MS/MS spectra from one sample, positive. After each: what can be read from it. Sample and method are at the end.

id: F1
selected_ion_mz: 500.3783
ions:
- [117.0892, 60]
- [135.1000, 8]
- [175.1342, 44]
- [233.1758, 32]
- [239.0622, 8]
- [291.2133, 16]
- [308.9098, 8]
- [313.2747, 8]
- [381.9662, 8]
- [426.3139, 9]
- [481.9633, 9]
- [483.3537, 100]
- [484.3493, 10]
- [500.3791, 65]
Tentative composition C24H54NO9+. This scan alone may not settle the call. Retention 4.4 min.
Peaks:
175.1342 C12H17N+•
233.1758 C12H25O4+
483.3537 C24H51O9+ loss of NH3
484.3493 C23H50NO9+ loss of CH4
500.3791 C24H54NO9+ (precursor)

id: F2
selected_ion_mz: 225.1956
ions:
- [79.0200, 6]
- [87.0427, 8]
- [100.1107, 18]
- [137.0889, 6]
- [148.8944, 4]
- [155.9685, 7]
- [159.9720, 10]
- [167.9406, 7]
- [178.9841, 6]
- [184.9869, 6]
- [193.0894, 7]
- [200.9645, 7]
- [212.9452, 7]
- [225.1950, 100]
Tentative composition C13H25N2O+. Retention 4.5 min.

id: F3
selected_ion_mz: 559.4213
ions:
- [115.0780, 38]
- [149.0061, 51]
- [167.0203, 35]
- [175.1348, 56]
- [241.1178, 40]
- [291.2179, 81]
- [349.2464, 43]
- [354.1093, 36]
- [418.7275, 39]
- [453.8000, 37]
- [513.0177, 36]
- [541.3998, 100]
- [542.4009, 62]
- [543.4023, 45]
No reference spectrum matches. No formula scored well. Retention 4.7 min.

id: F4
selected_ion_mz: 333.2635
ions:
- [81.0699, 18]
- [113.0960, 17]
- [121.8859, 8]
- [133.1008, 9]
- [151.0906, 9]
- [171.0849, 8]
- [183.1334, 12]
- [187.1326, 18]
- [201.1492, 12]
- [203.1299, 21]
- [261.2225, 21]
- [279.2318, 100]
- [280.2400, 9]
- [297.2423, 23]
Likely formula C18H36O5 ([M+H]+, ion C18H37O5+). Class: Fatty Acyls. Retention 4.7 min.
Ranked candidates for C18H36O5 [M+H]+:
Isophloionolic acid, O=C(O)CCCCCCCC(O)C(O)CCCCCCCCO (14%)
9,10,13-trihydroxystearic acid, CCCCCC(O)CCC(O)C(O)CCCCCCCC(=O)O (8%)
9,10,12-trihydroxyoctadecanoic acid, CCCCCCC(O)CC(O)C(O)CCCCCCCC(=O)O (4%)
9,10,14-trihydroxyoctadecanoic acid, CCCCC(O)CCCC(O)C(O)CCCCCCCC(=O)O (3%)
10,13,16-trihydroxyoctadecanoic acid, CCC(O)CCC(O)CCC(O)CCCCCCCCC(=O)O (3%)
none of these (68%)
Peaks:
81.0699 C6H9+
113.0960 C7H13O+
133.1008 C10H13+
187.1326 C10H19O3+
201.1492 C11H21O3+
279.2318 C18H31O2+ loss of 3 H2O
297.2423 C18H33O3+ loss of 2 H2O

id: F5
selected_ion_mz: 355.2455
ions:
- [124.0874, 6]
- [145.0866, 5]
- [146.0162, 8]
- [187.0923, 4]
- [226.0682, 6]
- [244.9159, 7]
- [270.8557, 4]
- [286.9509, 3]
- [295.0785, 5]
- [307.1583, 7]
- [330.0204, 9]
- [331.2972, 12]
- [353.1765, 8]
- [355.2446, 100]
Tentative composition C18H36NaO5+. Another ion of the same compound would help confirm this. Retention 4.7 min.

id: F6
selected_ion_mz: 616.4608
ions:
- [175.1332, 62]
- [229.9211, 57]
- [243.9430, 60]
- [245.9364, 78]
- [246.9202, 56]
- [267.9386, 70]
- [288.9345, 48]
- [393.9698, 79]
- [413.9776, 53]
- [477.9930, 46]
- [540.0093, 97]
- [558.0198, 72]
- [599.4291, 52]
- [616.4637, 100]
Tentative composition C30H66NO11+. This scan alone may not settle the call. Some main peaks are unassigned, so the spectrum may be mixed. Retention 4.9 min.

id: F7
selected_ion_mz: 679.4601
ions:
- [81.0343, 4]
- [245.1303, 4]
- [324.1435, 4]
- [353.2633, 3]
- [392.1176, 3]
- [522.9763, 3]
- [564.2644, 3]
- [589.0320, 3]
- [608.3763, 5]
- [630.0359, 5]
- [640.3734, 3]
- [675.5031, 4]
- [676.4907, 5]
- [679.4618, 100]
Tentative composition C33H68NaO12+. Another ion of the same compound would help confirm this. Retention 5.2 min.

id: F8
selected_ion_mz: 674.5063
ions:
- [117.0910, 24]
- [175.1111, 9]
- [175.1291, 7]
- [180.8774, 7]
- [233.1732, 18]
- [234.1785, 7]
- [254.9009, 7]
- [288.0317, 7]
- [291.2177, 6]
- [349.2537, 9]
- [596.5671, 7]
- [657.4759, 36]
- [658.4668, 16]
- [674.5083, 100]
Ion formula C33H72NO12+; adduct and structure open. This scan alone may not settle the call. Retention 5.3 min.

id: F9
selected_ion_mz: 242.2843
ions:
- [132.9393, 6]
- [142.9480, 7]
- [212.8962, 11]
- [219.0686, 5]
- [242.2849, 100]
Ion formula C16H36N+; adduct and structure open. Retention 5.4 min.

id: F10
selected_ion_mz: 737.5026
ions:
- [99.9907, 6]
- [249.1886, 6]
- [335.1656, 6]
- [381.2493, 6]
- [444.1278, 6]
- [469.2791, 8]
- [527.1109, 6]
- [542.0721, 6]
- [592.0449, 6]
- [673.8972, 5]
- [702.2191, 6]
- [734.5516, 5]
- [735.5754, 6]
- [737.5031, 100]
Ion formula C36H74NaO13+; adduct and structure open. Another ion of the same compound would help confirm this. Retention 5.5 min.

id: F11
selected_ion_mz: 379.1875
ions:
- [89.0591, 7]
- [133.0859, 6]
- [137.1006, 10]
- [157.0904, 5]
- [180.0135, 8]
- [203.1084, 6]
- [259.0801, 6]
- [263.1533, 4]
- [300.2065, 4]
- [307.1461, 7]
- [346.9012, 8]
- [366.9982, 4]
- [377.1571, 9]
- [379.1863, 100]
Tentative composition C22H28NaO4+. This scan alone may not settle the call. Retention 5.6 min.

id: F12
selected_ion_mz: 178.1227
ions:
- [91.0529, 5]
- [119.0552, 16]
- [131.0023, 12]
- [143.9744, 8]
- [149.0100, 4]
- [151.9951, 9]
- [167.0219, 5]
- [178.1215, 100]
Tentative composition C11H16NO+. Retention 5.8 min.

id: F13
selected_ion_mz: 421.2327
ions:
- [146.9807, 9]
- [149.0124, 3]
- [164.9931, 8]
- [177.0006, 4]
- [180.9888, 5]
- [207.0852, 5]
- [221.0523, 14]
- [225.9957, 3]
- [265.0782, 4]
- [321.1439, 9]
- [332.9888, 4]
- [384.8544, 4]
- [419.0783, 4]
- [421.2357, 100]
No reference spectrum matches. Formula candidates: C18H39NaO7P+ (score 0.52, explains 64%). If right, neutral C18H39O7P, [M+Na]+. Under C18H39NaO7P+: peaks explained: 321.1439 C12H27NaO6P+, 146.9807 C2H5NaO4P+. Retention 6.1 min.

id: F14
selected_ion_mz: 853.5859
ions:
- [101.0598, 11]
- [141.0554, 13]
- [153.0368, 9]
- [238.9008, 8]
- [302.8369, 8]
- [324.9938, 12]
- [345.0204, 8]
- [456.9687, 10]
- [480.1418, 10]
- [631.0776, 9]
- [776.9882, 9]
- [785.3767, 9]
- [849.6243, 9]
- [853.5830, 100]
Tentative composition C42H86NaO15+. Another ion of the same compound would help confirm this. Retention 6.1 min.

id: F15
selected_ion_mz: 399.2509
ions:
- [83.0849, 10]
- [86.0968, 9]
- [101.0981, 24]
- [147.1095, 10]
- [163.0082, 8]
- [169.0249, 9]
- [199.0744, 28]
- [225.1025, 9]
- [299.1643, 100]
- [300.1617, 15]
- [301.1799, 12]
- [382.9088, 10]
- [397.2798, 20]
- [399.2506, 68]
Tentative composition C18H40O7P+. Retention 6.1 min.

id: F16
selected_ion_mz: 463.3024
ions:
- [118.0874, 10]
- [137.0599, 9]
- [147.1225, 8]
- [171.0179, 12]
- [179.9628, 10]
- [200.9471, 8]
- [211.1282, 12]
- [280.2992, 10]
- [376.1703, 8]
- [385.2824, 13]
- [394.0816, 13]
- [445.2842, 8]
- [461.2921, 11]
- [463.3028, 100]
Tentative composition C25H44NaO6+. Another ion of the same compound would help confirm this. Retention 6.4 min.

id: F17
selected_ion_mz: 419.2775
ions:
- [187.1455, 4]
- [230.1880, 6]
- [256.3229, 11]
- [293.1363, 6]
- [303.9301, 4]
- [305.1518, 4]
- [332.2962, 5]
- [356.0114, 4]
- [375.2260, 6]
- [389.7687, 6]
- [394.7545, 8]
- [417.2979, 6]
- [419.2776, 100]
Tentative composition C25H39O5+. This scan alone may not settle the call. Retention 6.4 min.

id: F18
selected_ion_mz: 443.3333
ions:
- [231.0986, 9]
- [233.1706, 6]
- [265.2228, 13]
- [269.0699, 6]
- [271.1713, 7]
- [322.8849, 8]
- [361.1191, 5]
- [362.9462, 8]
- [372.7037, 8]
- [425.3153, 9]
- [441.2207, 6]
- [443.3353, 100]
Ion formula C23H48NaO6+; adduct and structure open. Another ion of the same compound would help confirm this. Retention 6.6 min.

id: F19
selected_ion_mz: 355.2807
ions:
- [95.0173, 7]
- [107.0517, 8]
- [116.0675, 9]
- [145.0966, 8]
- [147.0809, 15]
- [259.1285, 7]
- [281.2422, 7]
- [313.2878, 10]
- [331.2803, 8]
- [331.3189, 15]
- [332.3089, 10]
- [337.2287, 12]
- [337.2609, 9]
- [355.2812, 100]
Tentative composition C19H40NaO4+. Another ion of the same compound would help confirm this. Retention 6.7 min.

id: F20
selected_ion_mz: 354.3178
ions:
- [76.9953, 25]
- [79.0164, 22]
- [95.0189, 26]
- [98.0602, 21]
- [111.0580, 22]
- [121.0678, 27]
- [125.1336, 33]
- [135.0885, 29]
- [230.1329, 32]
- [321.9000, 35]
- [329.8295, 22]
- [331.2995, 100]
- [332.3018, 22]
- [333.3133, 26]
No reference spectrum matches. No formula scored well. Low-mass fragments fit 98.0602 C5H8NO+. Retention 6.9 min.

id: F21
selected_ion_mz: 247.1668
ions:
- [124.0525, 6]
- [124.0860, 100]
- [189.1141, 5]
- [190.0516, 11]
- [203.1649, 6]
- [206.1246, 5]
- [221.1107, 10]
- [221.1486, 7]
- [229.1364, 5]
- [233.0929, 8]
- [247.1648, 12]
Tentative composition C12H19N6+. This scan alone may not settle the call. Retention 7.0 min.
Peaks:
124.0860 C6H10N3+
189.1141 C10H13N4+ loss of C2H6N2
247.1648 C12H19N6+ (precursor)

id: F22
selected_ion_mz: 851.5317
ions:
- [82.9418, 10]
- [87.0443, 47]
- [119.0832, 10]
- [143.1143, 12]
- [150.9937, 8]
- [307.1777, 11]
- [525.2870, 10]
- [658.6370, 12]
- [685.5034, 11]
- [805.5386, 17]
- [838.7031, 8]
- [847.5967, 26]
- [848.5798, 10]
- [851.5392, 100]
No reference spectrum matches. No formula scored well. Low-mass fragments fit 87.0443 C4H7O2+. Retention 7.0 min.

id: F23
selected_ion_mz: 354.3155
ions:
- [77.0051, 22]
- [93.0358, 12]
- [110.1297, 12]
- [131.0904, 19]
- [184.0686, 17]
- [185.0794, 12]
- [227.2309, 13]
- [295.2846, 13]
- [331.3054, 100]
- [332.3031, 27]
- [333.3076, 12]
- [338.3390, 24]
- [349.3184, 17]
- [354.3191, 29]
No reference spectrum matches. No formula scored well. Retention 7.2 min.

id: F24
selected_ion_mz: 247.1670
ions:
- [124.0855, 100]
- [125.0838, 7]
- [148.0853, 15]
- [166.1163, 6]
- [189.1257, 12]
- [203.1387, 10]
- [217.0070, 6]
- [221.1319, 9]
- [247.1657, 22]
Ion formula C12H19N6+; adduct and structure open. This scan alone may not settle the call. Retention 7.6 min.

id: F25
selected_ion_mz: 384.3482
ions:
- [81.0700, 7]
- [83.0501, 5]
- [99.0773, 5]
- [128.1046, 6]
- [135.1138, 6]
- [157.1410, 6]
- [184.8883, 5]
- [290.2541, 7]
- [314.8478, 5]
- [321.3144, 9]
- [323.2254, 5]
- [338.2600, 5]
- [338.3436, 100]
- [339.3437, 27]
Ion formula C23H46NO3+; adduct and structure open. This scan alone may not settle the call. Retention 7.7 min.

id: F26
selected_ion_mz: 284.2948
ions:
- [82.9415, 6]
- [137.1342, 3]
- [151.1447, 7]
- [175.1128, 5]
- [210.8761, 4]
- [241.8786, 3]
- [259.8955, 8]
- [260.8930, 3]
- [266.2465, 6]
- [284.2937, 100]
Ion formula C18H38NO+; adduct and structure open. Retention 7.7 min.

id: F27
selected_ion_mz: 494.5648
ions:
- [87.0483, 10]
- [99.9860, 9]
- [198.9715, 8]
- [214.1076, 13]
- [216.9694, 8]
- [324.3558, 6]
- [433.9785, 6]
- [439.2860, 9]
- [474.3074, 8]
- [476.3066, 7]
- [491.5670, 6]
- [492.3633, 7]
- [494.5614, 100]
Tentative composition C34H72N+. This scan alone may not settle the call. Retention 7.8 min.

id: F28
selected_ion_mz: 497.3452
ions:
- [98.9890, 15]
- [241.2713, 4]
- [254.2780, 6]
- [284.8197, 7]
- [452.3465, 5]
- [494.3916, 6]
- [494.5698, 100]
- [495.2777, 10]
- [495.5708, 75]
Tentative composition C28H49O7+. This scan alone may not settle the call. Some main peaks are unassigned, so the spectrum may be mixed. Retention 8.0 min.

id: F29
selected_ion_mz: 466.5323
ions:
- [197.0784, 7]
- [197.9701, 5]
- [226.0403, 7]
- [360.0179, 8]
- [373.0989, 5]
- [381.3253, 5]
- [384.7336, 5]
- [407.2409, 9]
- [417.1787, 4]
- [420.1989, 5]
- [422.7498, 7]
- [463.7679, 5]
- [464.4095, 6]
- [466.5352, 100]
Tentative composition C32H68N+. This scan alone may not settle the call. Retention 8.2 min.

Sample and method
MS platform: maXis
Study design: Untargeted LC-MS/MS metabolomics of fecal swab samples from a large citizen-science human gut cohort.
Run type: blank
Study: AmericanGut3K dataset
MassIVE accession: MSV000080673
